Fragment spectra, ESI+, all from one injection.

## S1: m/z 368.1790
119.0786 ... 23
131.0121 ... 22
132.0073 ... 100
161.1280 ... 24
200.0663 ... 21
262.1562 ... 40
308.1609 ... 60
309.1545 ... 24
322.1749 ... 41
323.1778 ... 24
Mass differences fit CH2O2 to 322.1749. Elutes at 392 s.

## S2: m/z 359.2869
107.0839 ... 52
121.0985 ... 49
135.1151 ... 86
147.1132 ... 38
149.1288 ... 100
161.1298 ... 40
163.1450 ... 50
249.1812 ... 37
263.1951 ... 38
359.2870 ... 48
No annotation. Elutes at 586 s.

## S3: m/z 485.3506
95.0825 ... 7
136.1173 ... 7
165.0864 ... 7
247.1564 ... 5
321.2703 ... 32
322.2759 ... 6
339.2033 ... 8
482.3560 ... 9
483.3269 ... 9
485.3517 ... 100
Not annotated. Elutes at 628 s.

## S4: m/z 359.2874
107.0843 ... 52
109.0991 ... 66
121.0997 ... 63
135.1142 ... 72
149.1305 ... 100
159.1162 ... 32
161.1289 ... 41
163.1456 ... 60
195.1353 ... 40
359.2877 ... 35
Fragments with one fitting formula: 159.1162 C12H15+. Elutes at 626 s.

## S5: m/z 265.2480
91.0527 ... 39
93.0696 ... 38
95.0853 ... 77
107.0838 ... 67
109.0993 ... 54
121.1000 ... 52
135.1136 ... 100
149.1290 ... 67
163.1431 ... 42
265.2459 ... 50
Fragments with one fitting formula: 163.1431 C7H19N2O2+. Elutes at 620 s.

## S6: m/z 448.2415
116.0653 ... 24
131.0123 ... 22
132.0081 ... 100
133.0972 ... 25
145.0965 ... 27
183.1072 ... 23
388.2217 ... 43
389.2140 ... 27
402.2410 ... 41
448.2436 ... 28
Mass differences fit C2H4O2 to 388.2217. Elutes at 508 s.

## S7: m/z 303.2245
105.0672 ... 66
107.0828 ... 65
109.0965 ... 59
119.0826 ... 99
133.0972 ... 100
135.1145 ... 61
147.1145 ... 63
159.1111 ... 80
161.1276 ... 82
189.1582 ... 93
Unassigned. Elutes at 556 s.

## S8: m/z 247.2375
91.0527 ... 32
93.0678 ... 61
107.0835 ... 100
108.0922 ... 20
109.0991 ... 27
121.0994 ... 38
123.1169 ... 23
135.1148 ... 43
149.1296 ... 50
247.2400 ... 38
Best ion formula, uncertain: C16H32Na+. Elutes at 620 s.

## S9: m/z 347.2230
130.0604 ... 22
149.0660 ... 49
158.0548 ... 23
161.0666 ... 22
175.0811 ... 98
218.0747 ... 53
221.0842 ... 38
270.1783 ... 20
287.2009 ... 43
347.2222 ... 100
Mass differences fit C2H4O2 to 287.2009. Elutes at 427 s.

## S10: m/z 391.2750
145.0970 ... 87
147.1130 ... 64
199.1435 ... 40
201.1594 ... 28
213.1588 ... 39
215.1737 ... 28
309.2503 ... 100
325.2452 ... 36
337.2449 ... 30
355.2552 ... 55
Mass differences fit 2 H2O to 355.2552, 3 H2O to 337.2449. Elutes at 484 s.

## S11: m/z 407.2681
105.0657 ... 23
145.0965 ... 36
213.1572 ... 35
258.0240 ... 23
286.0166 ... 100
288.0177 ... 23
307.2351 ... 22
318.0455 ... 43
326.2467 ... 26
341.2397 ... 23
Not annotated. Elutes at 339 s.

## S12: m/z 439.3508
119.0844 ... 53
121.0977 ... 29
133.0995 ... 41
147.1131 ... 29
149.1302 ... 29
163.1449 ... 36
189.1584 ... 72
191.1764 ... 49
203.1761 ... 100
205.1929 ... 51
Tentative formulas, best first: C25H47N2O4+, score 0.55. Top candidate: [M+H]+ of C25H46N2O4. Assuming C25H47N2O4+: fragments: 205.1929 C15H25+, 203.1761 C10H23N2O2+, 191.1764 C9H23N2O2+, 189.1584 C9H21N2O2+, 163.1449 C7H19N2O2+, 147.1131 C6H15N2O2+, 133.0995 C10H13+, 121.0977 C4H13N2O2+, 119.0844 C9H11+. Elutes at 675 s.

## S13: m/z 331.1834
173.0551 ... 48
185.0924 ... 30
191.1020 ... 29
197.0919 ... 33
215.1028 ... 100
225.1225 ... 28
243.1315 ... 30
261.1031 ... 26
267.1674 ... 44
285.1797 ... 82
Mass differences fit CH2O2 + H2O to 267.1674. Elutes at 517 s.

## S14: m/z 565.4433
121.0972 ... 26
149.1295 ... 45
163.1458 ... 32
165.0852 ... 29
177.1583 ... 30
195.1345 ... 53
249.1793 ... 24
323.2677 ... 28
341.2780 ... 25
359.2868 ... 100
Not annotated. Elutes at 600 s.

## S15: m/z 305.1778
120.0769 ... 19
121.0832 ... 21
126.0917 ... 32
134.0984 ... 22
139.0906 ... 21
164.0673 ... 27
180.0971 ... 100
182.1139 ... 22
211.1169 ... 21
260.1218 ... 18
Unassigned. Elutes at 374 s.

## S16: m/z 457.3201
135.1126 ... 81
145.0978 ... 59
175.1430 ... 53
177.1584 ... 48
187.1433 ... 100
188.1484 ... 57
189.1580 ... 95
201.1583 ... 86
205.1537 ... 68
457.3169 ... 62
No confident match or formula. Elutes at 489 s.

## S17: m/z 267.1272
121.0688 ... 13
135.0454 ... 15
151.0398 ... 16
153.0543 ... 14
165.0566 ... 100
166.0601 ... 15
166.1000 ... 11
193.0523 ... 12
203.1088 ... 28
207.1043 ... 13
Mass differences fit C2H4O2 to 207.1043, C6H10O4 to 121.0688. Elutes at 297 s.

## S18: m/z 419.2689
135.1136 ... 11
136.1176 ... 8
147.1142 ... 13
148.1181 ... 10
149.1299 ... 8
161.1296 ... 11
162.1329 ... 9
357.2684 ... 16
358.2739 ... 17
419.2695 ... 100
Unassigned. Elutes at 612 s.

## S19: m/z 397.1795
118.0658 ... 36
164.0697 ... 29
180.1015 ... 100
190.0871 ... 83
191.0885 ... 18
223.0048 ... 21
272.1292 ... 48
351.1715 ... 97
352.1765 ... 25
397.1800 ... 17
Best ion formula, uncertain: C19H29N2O5S+. Elutes at 293 s.
Peak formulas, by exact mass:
- 118.0658 C8H8N+
- 164.0697 C9H10NO2+
- 180.1015 C10H14NO2+
- 190.0871 C11H12NO2+
- 223.0048 C10H7O4S+
- 351.1715 C18H27N2O3S+ (loss of CH2O2)

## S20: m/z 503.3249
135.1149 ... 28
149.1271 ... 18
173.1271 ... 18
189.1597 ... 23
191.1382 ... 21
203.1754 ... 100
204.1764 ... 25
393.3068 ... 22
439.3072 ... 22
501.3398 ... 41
Mass differences fit CH2O2 + H2O to 439.3072. Fragments with one fitting formula: 149.1271 C6H17N2O2+. Elutes at 492 s.

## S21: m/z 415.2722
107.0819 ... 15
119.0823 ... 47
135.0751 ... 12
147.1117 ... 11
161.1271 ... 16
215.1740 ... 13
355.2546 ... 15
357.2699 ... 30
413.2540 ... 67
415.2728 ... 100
Fragments with one fitting formula: 147.1117 C6H15N2O2+. Elutes at 505 s.

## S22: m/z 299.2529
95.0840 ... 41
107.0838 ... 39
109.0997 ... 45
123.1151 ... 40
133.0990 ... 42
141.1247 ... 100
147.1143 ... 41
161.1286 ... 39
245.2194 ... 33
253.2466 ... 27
Mass differences fit CH2O2 to 253.2466, 3 H2O to 245.2194. Elutes at 639 s.

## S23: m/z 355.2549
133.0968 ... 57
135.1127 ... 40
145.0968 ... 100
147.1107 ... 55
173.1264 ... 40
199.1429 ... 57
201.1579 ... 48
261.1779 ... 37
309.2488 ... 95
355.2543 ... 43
Mass differences fit CH2O2 to 309.2488. Elutes at 471 s.

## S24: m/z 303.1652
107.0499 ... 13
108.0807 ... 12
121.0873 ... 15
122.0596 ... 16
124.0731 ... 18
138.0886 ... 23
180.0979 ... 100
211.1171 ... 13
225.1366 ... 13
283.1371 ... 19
Fragments with one fitting formula: 108.0807 C7H10N+. Tentative formulas, best first: C12H23N4O5+, score 0.13. Elutes at 306 s.

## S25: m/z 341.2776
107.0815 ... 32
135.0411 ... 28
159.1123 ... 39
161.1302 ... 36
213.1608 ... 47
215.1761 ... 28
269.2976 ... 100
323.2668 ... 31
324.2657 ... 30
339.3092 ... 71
Best ion formula, uncertain: C19H37N2O3+. This scan alone may not settle the call. Elutes at 588 s.

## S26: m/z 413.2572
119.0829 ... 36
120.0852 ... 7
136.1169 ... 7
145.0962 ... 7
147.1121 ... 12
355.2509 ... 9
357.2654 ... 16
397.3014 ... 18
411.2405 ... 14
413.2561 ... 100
Fragments with one fitting formula: 145.0962 C6H13N2O2+. Elutes at 508 s.

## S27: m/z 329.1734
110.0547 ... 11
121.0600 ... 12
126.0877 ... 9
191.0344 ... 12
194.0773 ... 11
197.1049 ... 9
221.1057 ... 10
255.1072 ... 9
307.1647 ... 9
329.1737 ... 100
Best ion formula, uncertain: C20H25O4+. This scan alone may not settle the call. Elutes at 342 s.

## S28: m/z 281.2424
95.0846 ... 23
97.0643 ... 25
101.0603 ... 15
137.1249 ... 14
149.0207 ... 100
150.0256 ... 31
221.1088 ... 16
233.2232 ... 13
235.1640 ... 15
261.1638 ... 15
No annotation. Elutes at 667 s.

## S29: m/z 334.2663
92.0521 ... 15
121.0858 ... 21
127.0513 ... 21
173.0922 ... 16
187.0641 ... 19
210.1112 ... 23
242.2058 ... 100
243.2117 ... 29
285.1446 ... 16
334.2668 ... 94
Fragments with one fitting formula: 121.0858 C5H13O3+. Elutes at 373 s.

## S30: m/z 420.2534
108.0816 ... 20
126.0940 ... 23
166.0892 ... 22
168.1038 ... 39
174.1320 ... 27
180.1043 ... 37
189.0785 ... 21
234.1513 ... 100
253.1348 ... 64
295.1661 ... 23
Fragments with one fitting formula: 108.0816 C7H10N+. Elutes at 300 s.

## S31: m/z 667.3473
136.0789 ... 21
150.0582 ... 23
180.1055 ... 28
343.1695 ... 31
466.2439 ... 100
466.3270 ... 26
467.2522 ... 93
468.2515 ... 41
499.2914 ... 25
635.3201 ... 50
Mass differences fit CH4O to 635.3201. Elutes at 295 s.

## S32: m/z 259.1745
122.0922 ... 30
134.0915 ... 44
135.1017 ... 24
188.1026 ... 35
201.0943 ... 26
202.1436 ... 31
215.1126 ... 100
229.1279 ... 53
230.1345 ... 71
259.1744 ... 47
No confident match or formula. Elutes at 514 s.

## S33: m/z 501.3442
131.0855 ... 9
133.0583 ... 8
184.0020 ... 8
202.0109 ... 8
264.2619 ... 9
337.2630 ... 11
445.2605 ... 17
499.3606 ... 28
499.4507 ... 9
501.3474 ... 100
Fragments with one fitting formula: 131.0855 C10H11+. Elutes at 563 s.

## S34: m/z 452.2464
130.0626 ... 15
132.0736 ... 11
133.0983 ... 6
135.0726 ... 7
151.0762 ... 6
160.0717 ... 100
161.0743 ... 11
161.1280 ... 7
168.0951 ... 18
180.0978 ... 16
Fragments with one fitting formula: 151.0762 C9H11O2+. Elutes at 432 s.

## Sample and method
Listed for the study as a whole: Homo sapiens, Rattus norvegicus
Acquired on: maXis
Preparation in this study: Stool extracts, C18 reversed-phase UHPLC, Bruker maXis Impact QTOF, positive polarity LC-MS/MS.
Run details: method: C18 RP-UHPLC, positive mode, Bruker maXis Impact; material: stool
Project: Global Stool Dataset - C18-LC-MS/MS Positive polarity
Keywords: Stool
Accession: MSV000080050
